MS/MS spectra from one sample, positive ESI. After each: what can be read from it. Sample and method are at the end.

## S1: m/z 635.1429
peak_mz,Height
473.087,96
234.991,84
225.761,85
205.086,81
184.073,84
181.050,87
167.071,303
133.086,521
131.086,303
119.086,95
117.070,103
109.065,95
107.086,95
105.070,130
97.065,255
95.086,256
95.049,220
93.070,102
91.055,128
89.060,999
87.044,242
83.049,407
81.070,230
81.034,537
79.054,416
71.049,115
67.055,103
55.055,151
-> Candidate ion formulas, none certain: C25H31O19+ (score 0.35, explains 97%). Low-mass fragments fit 167.071 C9H11O3+, 133.086 C6H13O3+, 131.086 C10H11+, 119.086 C9H11+, 117.070 C9H9+, 109.065 C7H9O+, 107.086 C8H11+, 105.070 C8H9+, 97.065 C6H9O+, 95.086 C7H11+, 95.049 C6H7O+, 93.070 C7H9+, 91.055 C7H7+, 89.060 C4H9O2+, 87.044 C4H7O2+, 83.049 C5H7O+, 81.070 C6H9+, 81.034 C5H5O+, 79.054 C6H7+, 71.049 C4H7O+, 67.055 C5H7+, 55.055 C4H7+. RT 192 s.

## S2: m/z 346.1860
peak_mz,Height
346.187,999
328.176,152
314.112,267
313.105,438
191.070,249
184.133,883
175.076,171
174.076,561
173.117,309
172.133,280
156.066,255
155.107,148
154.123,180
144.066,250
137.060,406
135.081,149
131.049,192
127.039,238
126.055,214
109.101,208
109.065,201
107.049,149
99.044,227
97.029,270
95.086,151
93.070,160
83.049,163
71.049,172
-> Losses from the precursor: H2O to 328.176, C6H10O5 to 184.133. Low-mass fragments fit 174.076 C7H12NO4+, 173.117 C9H17O3+, 172.133 C9H18NO2+, 156.066 C7H10NO3+, 155.107 C9H15O2+, 154.123 C9H16NO+, 144.066 C6H10NO3+, 137.060 C8H9O2+, 135.081 C9H11O+, 127.039 C6H7O3+, 126.055 C6H8NO2+, 109.101 C8H13+, 109.065 C7H9O+, 107.049 C7H7O+, 99.044 C5H7O2+, 97.029 C5H5O2+, 95.086 C7H11+, 93.070 C7H9+, 83.049 C5H7O+, 71.049 C4H7O+. RT 196 s.

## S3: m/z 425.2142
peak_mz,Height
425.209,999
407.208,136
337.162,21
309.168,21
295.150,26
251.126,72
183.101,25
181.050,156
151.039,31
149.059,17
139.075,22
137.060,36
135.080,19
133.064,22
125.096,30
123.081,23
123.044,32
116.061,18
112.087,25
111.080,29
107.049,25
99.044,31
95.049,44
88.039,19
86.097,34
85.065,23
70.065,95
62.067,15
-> Low-mass fragments fit 137.060 C8H9O2+, 135.080 C9H11O+, 125.096 C8H13O+, 123.081 C8H11O+, 123.044 C7H7O2+, 112.087 C5H10N3+, 111.080 C7H11O+, 107.049 C7H7O+, 99.044 C5H7O2+, 95.049 C6H7O+, 88.039 C3H6NO2+, 86.097 C5H12N+, 85.065 C5H9O+, 70.065 C4H8N+. RT 183 s.

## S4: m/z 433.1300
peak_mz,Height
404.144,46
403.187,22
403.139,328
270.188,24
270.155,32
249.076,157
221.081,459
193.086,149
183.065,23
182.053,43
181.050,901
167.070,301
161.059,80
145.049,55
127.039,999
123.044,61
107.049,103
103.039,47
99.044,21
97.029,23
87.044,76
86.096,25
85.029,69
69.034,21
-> Candidate ion formulas, none certain: C14H29N2O9S2+ (score 0.14, explains 85%). Low-mass fragments fit 127.039 C6H7O3+, 123.044 C7H7O2+, 107.049 C7H7O+, 87.044 C4H7O2+, 85.029 C4H5O2+. RT 138 s.

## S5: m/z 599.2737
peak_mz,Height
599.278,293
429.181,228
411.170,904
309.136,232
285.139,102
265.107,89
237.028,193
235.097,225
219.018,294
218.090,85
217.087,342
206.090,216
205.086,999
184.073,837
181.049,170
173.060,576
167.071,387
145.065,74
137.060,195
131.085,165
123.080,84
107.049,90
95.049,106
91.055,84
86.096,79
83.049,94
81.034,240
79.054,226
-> Low-mass fragments fit 167.071 C9H11O3+, 131.085 C10H11+, 123.080 C8H11O+, 107.049 C7H7O+, 95.049 C6H7O+, 91.055 C7H7+, 86.096 C5H12N+, 83.049 C5H7O+, 81.034 C5H5O+, 79.054 C6H7+. RT 195 s.

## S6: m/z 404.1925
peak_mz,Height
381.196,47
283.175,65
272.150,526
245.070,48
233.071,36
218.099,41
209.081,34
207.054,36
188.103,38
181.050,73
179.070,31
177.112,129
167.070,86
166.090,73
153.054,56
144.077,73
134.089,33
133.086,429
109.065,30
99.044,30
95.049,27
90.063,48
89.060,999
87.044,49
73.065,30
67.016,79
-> Losses from the precursor: C5H8O4 to 272.150. Low-mass fragments fit 144.077 C5H10N3O2+, 133.086 C6H13O3+, 89.060 C4H9O2+. RT 195 s.

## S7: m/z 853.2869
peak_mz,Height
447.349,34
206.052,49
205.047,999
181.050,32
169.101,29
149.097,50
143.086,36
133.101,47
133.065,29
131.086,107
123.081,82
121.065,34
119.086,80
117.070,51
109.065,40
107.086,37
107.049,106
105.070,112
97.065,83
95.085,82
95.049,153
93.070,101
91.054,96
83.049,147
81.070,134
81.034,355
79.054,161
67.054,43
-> Low-mass fragments fit 131.086 C10H11+, 123.081 C8H11O+, 119.086 C9H11+, 117.070 C9H9+, 107.049 C7H7O+, 105.070 C8H9+, 97.065 C6H9O+, 95.085 C7H11+, 95.049 C6H7O+, 93.070 C7H9+, 91.054 C7H7+, 83.049 C5H7O+, 81.070 C6H9+, 81.034 C5H5O+, 79.054 C6H7+. RT 209 s.

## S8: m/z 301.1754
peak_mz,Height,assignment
301.175,999,C14H25N2O5+ (precursor)
283.204,105,
283.162,52,
282.181,138,
241.086,80,
237.196,72,
213.092,52,
181.065,69,
181.049,241,
177.055,569,
171.077,884,C7H11N2O3+ loss of C7H14O2
158.093,110,
155.107,186,C9H15O2+ loss of C5H10N2O3
154.123,113,C9H16NO+ loss of C5H9NO4
153.066,489,C7H9N2O2+ loss of C7H16O3
151.076,67,C9H11O2+ loss of C5H14N2O3
151.039,130,C8H7O3+ loss of C6H18N2O2
149.060,258,C9H9O2+ loss of C5H16N2O3
137.060,81,C8H9O2+ loss of C6H16N2O3
130.086,61,C6H12NO2+ loss of C8H13NO3
109.101,53,C8H13+ loss of C6H12N2O5
95.086,116,C7H11+
87.044,67,C4H7O2+
86.060,342,C4H8NO+
84.081,205,C5H10N+
82.065,75,C5H8N+
70.029,75,C3H4NO+
67.055,46,C5H7+
-> Tentative composition C14H25N2O5+. The call may need more than this one scan. RT 176 s.

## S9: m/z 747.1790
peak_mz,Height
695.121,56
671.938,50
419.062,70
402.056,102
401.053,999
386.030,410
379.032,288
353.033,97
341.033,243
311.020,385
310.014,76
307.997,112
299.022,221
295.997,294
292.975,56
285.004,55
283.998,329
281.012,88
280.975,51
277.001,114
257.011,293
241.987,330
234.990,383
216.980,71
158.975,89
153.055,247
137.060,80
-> Low-mass fragments fit 153.055 C8H9O3+, 137.060 C8H9O2+. RT 118 s.

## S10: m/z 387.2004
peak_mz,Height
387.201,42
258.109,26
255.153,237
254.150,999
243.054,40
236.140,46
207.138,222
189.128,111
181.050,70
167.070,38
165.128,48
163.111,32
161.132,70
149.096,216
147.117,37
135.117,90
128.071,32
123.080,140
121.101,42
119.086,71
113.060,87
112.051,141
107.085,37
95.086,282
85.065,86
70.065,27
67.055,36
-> Losses from the precursor: C6H12O6 to 207.138. Low-mass fragments fit 161.132 C12H17+, 149.096 C10H13O+, 135.117 C10H15+, 123.080 C8H11O+, 119.086 C9H11+, 113.060 C6H9O2+, 112.051 C4H6N3O+, 95.086 C7H11+, 85.065 C5H9O+. RT 143 s.

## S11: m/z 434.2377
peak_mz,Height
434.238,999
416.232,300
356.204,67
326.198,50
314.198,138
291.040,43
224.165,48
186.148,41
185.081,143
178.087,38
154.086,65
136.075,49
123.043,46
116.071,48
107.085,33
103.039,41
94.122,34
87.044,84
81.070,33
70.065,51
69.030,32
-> Low-mass fragments fit 136.075 C8H10NO+, 116.071 C5H10NO2+, 107.085 C8H11+, 103.039 C4H7O3+, 87.044 C4H7O2+, 81.070 C6H9+, 70.065 C4H8N+. RT 132 s.

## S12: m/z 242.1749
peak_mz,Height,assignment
242.175,999,C13H24NO3+ (precursor)
224.165,23,C13H22NO2+ loss of H2O
185.133,13,
183.158,16,
182.154,325,C11H20NO+ loss of C2H4O2
182.053,54,
181.123,37,C11H17O2+ loss of C2H7NO
181.050,144,
163.112,14,C11H15O+ loss of C2H9NO2
157.101,16,C12H13+ loss of CH11NO3
145.101,14,C11H13+ loss of C2H11NO3
139.112,21,C9H15O+ loss of C4H9NO2
137.096,15,C9H13O+ loss of C4H11NO2
129.054,21,C6H9O3+ loss of C7H15N
123.117,22,C9H15+ loss of C4H9NO3
122.105,12,
121.101,46,C9H13+ loss of C4H11NO3
119.085,23,C9H11+ loss of C4H13NO3
109.101,15,C8H13+ loss of C5H11NO3
105.033,28,C7H5O+ loss of C6H19NO2
101.060,37,C5H9O2+ loss of C8H15NO
99.044,16,C5H7O2+ loss of C8H17NO
95.086,68,C7H11+ loss of C6H13NO3
93.070,19,C7H9+ loss of C6H15NO3
81.070,23,C6H9+ loss of C7H15NO3
71.049,23,C4H7O+ loss of C9H17NO2
70.065,140,C4H8N+ loss of C9H16O3
67.054,14,C5H7+ loss of C8H17NO3
-> Likely formula C13H23NO3 ([M+H]+, ion C13H24NO3+). RT 204 s.

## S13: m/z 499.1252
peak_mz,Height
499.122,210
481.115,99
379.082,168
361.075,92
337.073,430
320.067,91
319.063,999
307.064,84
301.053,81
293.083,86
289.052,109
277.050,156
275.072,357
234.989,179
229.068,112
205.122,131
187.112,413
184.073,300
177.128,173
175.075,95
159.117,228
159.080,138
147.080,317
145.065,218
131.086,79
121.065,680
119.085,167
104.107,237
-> Candidate ion formulas, none certain: C21H24N4NaO7S+ (score 0.16, explains 100%). Losses from the precursor: C6H10O5 to 337.073, C6H12O6 to 319.063. Low-mass fragments fit 159.117 C12H15+, 131.086 C10H11+, 121.065 C8H9O+, 119.085 C9H11+, 104.107 C5H14NO+. RT 153 s.

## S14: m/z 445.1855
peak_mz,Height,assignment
409.162,90,
305.139,45,C17H21O5+ loss of C7H8O3
303.086,347,C16H15O6+ loss of C8H14O2
293.138,246,C16H21O5+ loss of C8H8O3
287.125,35,
285.075,160,C16H13O5+ loss of C8H16O3
275.128,271,C16H19O4+ loss of C8H10O4
257.118,24,
247.133,197,C15H19O3+ loss of C9H10O5
217.086,50,C13H13O3+
205.086,53,C12H13O3+
181.086,24,
181.050,89,C9H9O4+
179.070,39,
177.054,62,C10H9O3+
175.076,59,C11H11O2+
165.055,188,C9H9O3+
163.039,324,C9H7O3+
161.060,74,C10H9O2+
153.055,72,C8H9O3+
151.075,26,
151.039,399,C8H7O3+
147.044,171,C9H7O2+
139.039,135,C7H7O3+
137.060,354,C8H9O2+
123.044,999,C7H7O2+
119.049,45,C8H7O+
70.065,53,
-> Likely formula C24H28O8 ([M+H]+, ion C24H29O8+). Likely class: Flavonoids. RT 184 s.

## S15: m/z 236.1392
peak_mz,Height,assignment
236.139,999,C12H18N3O2+ (precursor)
219.134,51,
219.102,53,
218.130,750,C12H16N3O+ loss of H2O
217.122,58,
189.127,44,
177.091,85,C11H13O2+ loss of CH5N3
175.112,69,
161.096,43,C11H13O+ loss of CH5N3O
150.984,45,
149.096,61,C10H13O+ loss of C2H5N3O
149.059,65,C9H9O2+ loss of C3H9N3
148.051,348,C7H6N3O+ loss of C5H12O
136.112,90,C9H14N+ loss of C3H4N2O2
136.051,113,C6H6N3O+ from *c1cnc2cc[nH]c(=O)n12
135.080,48,C9H11O+ loss of C3H7N3O
133.101,46,C10H13+ loss of C2H5N3O2
131.086,47,C10H11+ loss of C2H7N3O2
123.045,49,C7H7O2+ loss of C5H11N3
121.065,73,C8H9O+ loss of C4H9N3O
119.085,52,C9H11+ loss of C3H7N3O2
109.065,56,C7H9O+ loss of C5H9N3O
107.085,51,C8H11+ loss of C4H7N3O2
99.044,45,C5H7O2+ loss of C7H11N3
95.086,52,C7H11+ loss of C5H7N3O2
95.049,48,C6H7O+ loss of C6H11N3O
93.070,47,C7H9+ loss of C5H9N3O2
81.070,45,C6H9+ loss of C6H9N3O2
-> [M+H]+ of C12H17N3O2, probably 3,N4-Hydroxy-epoxyoctenal-cytosine, CCCCCC(O)c1cnc2cc[nH]c(=O)n12. RT 177 s.
Ranked candidates for C12H17N3O2 [M+H]+: 3,N4-Hydroxy-epoxyoctenal-cytosine, CCCCCC(O)c1cnc2cc[nH]c(=O)n12, p=83%; CCC(CO)CCc1c[nH]c2c(=O)[nH]cnc12, p=3%; other, p=14%

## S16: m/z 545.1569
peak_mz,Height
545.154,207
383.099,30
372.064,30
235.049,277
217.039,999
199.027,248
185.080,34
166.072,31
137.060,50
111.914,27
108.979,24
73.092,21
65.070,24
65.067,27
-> Unknown. RT 115 s.

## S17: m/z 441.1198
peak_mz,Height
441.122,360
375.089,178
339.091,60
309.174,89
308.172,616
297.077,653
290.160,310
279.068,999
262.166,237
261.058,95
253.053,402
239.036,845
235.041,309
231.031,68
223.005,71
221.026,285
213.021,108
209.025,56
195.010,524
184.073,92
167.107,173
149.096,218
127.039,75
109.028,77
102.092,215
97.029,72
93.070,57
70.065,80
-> Losses from the precursor: C6H10O5 to 279.068. Low-mass fragments fit 149.096 C10H13O+, 127.039 C6H7O3+, 109.028 C6H5O2+, 102.092 C5H12NO+, 97.029 C5H5O2+, 93.070 C7H9+, 70.065 C4H8N+. RT 138 s.

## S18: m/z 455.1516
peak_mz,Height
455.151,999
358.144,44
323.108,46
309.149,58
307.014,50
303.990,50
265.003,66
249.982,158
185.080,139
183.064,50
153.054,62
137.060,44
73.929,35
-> Low-mass fragments fit 153.054 C8H9O3+, 137.060 C8H9O2+. RT 119 s.

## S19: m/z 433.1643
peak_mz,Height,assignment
401.138,265,C25H21O5+ loss of CH4O
309.112,299,C19H17O4+ loss of C7H8O2
302.125,519,
295.097,81,C18H15O4+ loss of C8H10O2
283.095,79,
277.085,432,C18H13O3+ loss of C8H12O3
272.105,97,
249.092,82,
229.074,87,
205.085,104,C12H13O3+
184.075,75,
181.050,321,C9H9O4+
167.071,128,C9H11O3+
164.831,72,
161.060,917,C10H9O2+
151.076,72,C9H11O2+
137.060,999,C8H9O2+
135.081,70,C9H11O+
131.086,77,C10H11+
121.065,97,C8H9O+
116.071,75,
109.101,71,C8H13+
109.065,112,C7H9O+
107.049,80,C7H7O+
99.044,92,C5H7O2+
95.049,72,C6H7O+
85.028,96,C4H5O2+
70.066,94,
-> Tentative composition C26H25O6+. This scan alone may not settle the call. RT 192 s.

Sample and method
MS platform: Q Exactive
Method: C18 RP-UHPLC Q Exactive positive
Run type: blank
Study: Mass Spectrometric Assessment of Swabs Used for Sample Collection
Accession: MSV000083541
